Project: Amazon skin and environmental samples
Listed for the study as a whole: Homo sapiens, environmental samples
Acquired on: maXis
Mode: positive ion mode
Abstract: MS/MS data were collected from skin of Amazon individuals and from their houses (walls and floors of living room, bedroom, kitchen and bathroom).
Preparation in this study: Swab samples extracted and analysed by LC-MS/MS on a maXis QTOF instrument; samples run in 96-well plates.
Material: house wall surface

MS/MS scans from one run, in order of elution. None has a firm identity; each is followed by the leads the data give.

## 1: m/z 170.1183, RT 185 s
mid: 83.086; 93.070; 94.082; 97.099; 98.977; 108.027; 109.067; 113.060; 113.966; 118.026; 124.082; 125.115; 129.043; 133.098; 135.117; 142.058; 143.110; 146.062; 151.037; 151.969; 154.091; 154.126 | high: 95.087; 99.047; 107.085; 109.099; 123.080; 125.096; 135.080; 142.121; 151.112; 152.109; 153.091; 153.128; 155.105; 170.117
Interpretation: Ion formula C9H16NO2+; adduct and structure open.

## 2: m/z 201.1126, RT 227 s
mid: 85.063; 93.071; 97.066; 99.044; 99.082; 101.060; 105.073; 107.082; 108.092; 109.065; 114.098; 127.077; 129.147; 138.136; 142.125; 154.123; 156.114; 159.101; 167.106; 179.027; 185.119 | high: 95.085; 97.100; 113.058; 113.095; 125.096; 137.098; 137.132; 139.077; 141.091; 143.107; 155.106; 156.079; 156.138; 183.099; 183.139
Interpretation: Ion formula C10H17O4+; adduct and structure open.

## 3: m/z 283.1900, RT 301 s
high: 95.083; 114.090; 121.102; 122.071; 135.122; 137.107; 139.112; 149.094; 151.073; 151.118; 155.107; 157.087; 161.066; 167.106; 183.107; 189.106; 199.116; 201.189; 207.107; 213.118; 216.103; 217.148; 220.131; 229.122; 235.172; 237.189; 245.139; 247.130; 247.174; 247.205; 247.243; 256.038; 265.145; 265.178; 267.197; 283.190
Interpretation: Tentative composition C16H27O4+. Some main peaks are unassigned, so the spectrum may be mixed.

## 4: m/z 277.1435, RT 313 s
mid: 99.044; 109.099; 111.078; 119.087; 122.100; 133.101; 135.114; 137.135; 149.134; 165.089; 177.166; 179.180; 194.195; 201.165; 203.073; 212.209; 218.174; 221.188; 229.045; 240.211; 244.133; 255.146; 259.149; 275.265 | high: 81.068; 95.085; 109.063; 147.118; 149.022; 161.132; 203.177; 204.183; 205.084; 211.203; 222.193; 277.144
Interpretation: Tentative composition C16H21O4+.

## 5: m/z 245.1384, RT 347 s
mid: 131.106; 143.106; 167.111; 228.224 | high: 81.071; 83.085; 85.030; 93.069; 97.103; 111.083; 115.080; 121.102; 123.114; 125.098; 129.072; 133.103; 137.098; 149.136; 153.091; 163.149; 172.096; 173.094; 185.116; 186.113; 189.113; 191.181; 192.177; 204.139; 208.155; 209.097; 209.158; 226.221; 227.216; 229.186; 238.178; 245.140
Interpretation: Losses from the precursor: C2H4O2 to 185.116, C6H10O5 to 83.085. Low-mass fragments fit 121.102 C9H13+, 83.085 C6H11+. Formula: undetermined. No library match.

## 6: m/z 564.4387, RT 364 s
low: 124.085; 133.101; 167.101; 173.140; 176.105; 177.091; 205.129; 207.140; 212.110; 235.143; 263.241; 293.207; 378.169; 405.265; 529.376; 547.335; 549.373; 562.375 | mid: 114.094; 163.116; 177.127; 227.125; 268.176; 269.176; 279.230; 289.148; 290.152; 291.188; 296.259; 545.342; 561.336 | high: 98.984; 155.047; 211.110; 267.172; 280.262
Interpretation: Tentative composition C30H63NO6P+.
Annotated peaks: 296.259 C18H34NO2+; 290.152 C13H25NO4P+; 279.230 C18H31O2+; 267.172 C12H28O4P+; 211.110 C8H20O4P+; 177.127 C12H17O+; 155.047 C4H12O4P+; 133.101 C10H13+; 98.984 H4O4P+

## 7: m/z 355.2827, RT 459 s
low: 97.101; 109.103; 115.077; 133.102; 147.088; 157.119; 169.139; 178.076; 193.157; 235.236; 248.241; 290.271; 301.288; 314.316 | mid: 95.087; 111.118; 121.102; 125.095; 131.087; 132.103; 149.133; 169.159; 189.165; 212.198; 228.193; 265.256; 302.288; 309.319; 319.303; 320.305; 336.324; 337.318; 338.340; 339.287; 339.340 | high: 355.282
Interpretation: Low-mass fragments fit 149.133 C11H17+, 133.102 C10H13+, 132.103 C6H14NO2+, 121.102 C9H13+, 111.118 C8H15+, 97.101 C7H13+, 95.087 C7H11+. Formula: undetermined. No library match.

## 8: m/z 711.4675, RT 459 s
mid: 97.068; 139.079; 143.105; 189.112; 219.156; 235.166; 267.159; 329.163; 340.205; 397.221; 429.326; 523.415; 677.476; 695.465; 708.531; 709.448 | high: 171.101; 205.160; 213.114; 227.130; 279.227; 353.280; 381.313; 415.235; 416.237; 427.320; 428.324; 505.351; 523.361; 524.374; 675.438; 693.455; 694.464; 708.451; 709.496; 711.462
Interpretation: Losses from the precursor: H2O to 693.455, H2S to 677.476. Formula: undetermined. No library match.

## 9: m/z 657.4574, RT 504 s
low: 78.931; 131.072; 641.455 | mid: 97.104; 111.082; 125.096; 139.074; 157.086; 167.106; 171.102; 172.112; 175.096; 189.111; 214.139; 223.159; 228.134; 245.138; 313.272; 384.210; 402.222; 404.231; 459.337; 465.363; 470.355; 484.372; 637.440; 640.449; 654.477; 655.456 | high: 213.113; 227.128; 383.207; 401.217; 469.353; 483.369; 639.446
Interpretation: Tentative composition C36H65O10+.
Annotated peaks: 639.446 C36H63O9+ loss of H2O; 483.369 C28H51O6+ loss of C8H14O4; 469.353 C27H49O6+ loss of C9H16O4; 401.217 C20H33O8+; 383.207 C20H31O7+; 313.272 C19H37O3+; 245.138 C12H21O5+; 227.128 C12H19O4+; 213.113 C11H17O4+; 175.096 C8H15O4+; 171.102 C9H15O3+; 167.106 C10H15O2+; 157.086 C8H13O3+; 139.074 C8H11O2+; 125.096 C8H13O+

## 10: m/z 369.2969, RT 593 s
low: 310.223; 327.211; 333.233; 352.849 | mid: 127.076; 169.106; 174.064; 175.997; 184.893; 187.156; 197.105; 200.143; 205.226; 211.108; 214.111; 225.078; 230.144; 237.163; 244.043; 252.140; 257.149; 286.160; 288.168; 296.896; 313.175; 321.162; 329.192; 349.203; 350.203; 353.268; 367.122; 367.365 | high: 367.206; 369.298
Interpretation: Losses from the precursor: C3H9N to 310.223. Low-mass fragments fit 127.076 C7H11O2+. Formula: undetermined. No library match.

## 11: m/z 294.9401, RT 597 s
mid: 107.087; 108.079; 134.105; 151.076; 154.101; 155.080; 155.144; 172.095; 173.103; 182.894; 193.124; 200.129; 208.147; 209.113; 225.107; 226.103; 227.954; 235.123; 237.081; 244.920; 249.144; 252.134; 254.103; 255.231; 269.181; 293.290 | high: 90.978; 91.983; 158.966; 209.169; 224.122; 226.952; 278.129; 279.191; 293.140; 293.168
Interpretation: Formula: undetermined. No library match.
